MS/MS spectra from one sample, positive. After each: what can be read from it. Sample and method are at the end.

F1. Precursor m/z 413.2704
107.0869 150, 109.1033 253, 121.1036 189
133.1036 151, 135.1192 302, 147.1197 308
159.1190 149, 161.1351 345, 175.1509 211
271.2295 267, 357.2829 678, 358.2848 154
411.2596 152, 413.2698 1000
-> Ion formula probably C24H38NaO4+. This scan alone may not settle the call. Some main peaks are unassigned, so the spectrum may be mixed. tR 5.6 min.

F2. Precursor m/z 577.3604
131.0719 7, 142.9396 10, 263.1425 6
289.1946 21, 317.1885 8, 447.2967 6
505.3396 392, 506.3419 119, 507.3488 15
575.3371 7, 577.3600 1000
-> Ion formula probably C27H54NaO11+. This ion alone may not settle the call. tR 5.3 min.

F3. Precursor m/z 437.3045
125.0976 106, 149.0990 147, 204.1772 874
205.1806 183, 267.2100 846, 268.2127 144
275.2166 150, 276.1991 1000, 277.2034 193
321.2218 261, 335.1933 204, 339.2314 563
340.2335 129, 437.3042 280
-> Composition C27H42NaO3+; not identified further. This ion alone may not settle the call. Some main peaks are unassigned, so the spectrum may be mixed. tR 5.3 min.

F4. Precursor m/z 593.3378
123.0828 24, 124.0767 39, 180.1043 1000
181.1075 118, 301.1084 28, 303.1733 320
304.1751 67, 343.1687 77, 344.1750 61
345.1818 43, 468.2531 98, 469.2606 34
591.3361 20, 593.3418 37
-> Composition C33H45N4O6+; not identified further. Some main peaks are unassigned, so the spectrum may be mixed. tR 5.2 min.

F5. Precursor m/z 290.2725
88.0770 171 <C4H10NO+>, 93.0715 40, 95.0516 46
107.0868 30, 109.0670 34, 118.0869 93 <C5H12NO2+>
119.0858 44 <C9H11+>, 123.1173 41 <C9H15+>, 151.1149 31
166.0891 115, 242.2506 1000 <C15H32NO+>, 243.2539 170
272.2614 34, 290.2719 373 <C16H36NO3+ precursor>
-> C16H36NO3+; most likely C16H35NO3 as [M+H]+. No structure assigned. Class: Organonitrogen compounds. tR 5.4 min.
Chance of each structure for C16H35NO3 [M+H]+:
- N,N-bis(2-hydroxyethyl)dodecan-1-amine oxide, CCCCCCCCCCCC[N+]([O-])(CCO)CCO (46%)
- not listed (54%)

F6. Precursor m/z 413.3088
97.1037 171, 105.0726 198, 118.0876 205
121.1024 230 <C9H13+>, 145.1051 193, 147.1193 299
157.1030 317 <C12H13+>, 159.1177 426 <C12H15+>, 173.1354 311
253.1983 220 <C19H25+>, 370.2458 178, 394.2673 211
395.2975 672 <C27H39O2+>, 413.3073 1000 <C27H41O3+ precursor>
-> Ion formula probably C27H41O3+. This scan alone may not settle the call. tR 5.3 min.
Chance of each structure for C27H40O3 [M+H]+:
- Calcipotriol, C=C1C(=CC=C2CCCC3(C)C2CCC3C(C)C=CC(O)C2CC2)CC(O)CC1O (9%)
- C=C1C(=CC=C2CCCC3(C)C2CCC3C(C)C=C=CC(C)(C)O)CC(O)CC1O (4%)
- C=C1C(=CC=C2CCCC3(C)C(C(C)CC=CC(C)(C)O)=CCC23)CC(O)CC1O (3%)
- not listed (84%)

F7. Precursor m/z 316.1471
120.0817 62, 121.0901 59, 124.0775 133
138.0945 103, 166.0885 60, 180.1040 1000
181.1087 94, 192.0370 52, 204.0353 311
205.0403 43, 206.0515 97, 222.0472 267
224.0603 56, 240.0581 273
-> Reads as calcium adduct ion (CaC13H26NO5+). tR 5.4 min.

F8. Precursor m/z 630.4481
103.0773 129, 117.0924 62 <C6H13O2+>, 131.0722 1000 <C6H11O3+>
132.0764 94, 161.1178 24, 162.0568 27
175.1360 52, 189.1145 102 <C9H17O4+>, 247.1571 43 <C12H23O5+>
279.2365 81, 297.2435 25, 337.2399 33
563.3842 365 <C29H55O10+>, 564.3832 32
-> C30H64NO12+; most likely C30H60O12 as [M+NH4]+. No structure assigned. This scan alone may not settle the call. tR 5.6 min.
Chance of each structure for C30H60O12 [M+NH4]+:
- CC(O)COC(C)COC(C)COC(C)COC(C)COC(C)COC(C)COC(C)COC(C)COC(C)C(=O)O (in silico) (12%)
- CC(O)COC(C)COC(C)COC(C)COC(C)COC(C)COC(C)COC(C)COC(C)COCCC(=O)O (4%)
- not listed (84%)

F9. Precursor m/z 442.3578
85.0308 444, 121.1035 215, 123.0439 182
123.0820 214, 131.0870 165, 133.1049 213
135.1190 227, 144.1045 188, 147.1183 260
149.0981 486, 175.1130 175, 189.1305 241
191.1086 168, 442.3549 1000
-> Ion formula probably C25H48NO5+. This scan alone may not settle the call. tR 5.6 min.

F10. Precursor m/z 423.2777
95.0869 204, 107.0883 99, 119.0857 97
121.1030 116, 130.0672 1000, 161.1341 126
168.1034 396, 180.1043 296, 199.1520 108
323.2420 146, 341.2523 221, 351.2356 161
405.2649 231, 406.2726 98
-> Ion formula probably C24H39O6+. This scan alone may not settle the call. Some main peaks are unassigned, so the spectrum may be mixed. tR 5.2 min.

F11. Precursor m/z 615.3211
131.0715 170 <C6H11O3+>, 148.0753 48, 180.1037 75 <C10H14NO2+>
202.0865 568, 203.0903 69, 281.1663 44 <C18H21N2O+>
313.1557 1000, 314.1583 153, 315.1709 306
316.1748 44, 325.1560 473, 326.1593 90
327.1707 99, 615.3208 122 <C33H44N4NaO6+ precursor>
-> Tentatively Urobilinogen, CCC1=C(C)C(Cc2[nH]c(Cc3[nH]c(CC4NC(=O)C(C)=C4CC)c(C)c3CCC(=O)O)c(CCC(=O)O)c2C)NC1=O (C33H44N4O6, [M+Na]+). Class: Tetrapyrroles and derivatives. tR 5.4 min.
Chance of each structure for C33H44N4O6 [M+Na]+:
- Urobilinogen, CCC1=C(C)C(Cc2[nH]c(Cc3[nH]c(CC4NC(=O)C(C)=C4CC)c(C)c3CCC(=O)O)c(CCC(=O)O)c2C)NC1=O (56%)
- CCC1=C(C)C(Cc2[nH]c(Cc3[nH]c(CC4NC(=O)C(CC)=C4C)c(C)c3CCC(=O)O)c(CCC(=O)O)c2C)NC1=O (16%)
- not listed (28%)

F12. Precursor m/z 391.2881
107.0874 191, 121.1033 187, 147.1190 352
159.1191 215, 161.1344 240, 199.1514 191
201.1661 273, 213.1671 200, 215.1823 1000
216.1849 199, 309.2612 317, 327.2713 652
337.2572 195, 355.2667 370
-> Composition C24H39O4+; not identified further. This scan alone may not settle the call. Some main peaks are unassigned, so the spectrum may be mixed. tR 5.5 min.

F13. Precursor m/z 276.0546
107.0860 23, 115.0559 80 <C9H7+>, 143.0539 17
147.1185 27, 159.0283 424 <C10H7S+>, 160.0319 40
177.0874 25, 187.0229 43 <C11H7OS+>, 200.0558 28
225.1365 33, 228.0506 1000 <C13H10NOS+>, 229.0551 112
230.0485 45, 274.2769 38
-> C14H14NOS2+; most likely C14H13NOS2 as [M+H]+. No structure assigned. tR 5.6 min.

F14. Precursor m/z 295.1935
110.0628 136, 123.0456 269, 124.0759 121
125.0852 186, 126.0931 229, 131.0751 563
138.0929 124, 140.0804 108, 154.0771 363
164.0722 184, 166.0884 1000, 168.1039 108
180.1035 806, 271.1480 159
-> Fragments with one fitting formula: 123.0456 C7H7O2+. tR 5.4 min.

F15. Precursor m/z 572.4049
103.0772 172, 117.0931 93, 131.0718 1000 <C6H11O3+>
132.0754 68, 175.1351 60 <C9H19O3+>, 189.1142 76 <C9H17O4+>
219.1629 20, 247.1571 30, 357.2826 52
358.2848 29, 455.3177 29, 471.2829 38
505.3396 577 <C26H49O9+>, 506.3458 19
-> C27H58NO11+; most likely C27H54O11 as [M+NH4]+. No structure assigned. This scan alone may not settle the call. tR 5.3 min.
Chance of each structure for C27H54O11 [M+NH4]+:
- CC(O)COC(C)COC(C)COC(C)COC(C)COC(C)COC(C)COC(C)COC(C)C(=O)O (in silico) (15%)
- CC(O)COC(C)COC(C)COC(C)C(=O)OC(C)COC(C)COC(C)COC(C)COC(C)CO (5%)
- CC(O)COC(C)COC(C)COC(C)COC(C)COC(C)COC(C)COC(C)COCCC(=O)O (3%)
- not listed (77%)

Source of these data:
Source: Mus musculus
Mass spectrometer: maXis
Preparation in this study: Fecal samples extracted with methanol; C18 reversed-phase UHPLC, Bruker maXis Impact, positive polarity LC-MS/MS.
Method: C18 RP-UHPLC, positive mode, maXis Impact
Material: feces
Extract: methanol
Study: SEED Mouse Fecal
